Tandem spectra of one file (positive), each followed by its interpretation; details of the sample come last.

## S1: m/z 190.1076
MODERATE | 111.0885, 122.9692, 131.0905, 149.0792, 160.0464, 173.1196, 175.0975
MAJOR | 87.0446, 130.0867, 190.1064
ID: Composition C8H16NO4+; not identified further. RT 9.7 min.

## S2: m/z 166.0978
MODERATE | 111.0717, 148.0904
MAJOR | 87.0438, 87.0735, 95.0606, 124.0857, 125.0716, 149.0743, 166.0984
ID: Tentative composition C8H12N3O+. This scan alone may not settle the call. RT 9.7 min.

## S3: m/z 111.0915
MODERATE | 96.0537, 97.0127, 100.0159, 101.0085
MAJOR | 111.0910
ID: Tentative composition C6H11N2+. RT 9.8 min.

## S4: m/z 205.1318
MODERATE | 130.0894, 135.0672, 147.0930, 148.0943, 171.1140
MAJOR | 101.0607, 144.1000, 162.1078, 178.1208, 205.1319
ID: Precursor loses HCN to 178.1208. RT 9.7 min.

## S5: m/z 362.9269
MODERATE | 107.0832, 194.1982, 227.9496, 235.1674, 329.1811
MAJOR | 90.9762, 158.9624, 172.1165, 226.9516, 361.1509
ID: Likely inorganic or metal-containing ion. This scan alone may not settle the call. (p = 0.78). RT 9.9 min.

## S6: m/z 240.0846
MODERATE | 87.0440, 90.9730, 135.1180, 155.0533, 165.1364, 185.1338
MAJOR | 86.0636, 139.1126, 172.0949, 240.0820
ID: Tentative composition C9H15NNaO5+. Another ion of the same compound would help confirm this. RT 9.8 min.

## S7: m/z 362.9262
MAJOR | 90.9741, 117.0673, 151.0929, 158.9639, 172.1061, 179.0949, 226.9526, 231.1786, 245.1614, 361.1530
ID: Likely inorganic or metal-containing ion. This scan alone may not settle the call. (p = 0.75). RT 9.9 min.

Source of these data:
Listed for the study as a whole: Homo sapiens, environmental samples
Instrument: maXis
Preparation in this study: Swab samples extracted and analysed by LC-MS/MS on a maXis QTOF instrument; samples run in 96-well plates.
This injection: material: house floor surface
Dataset: Amazon skin and environmental samples
Tags: Amazon, skin, environment
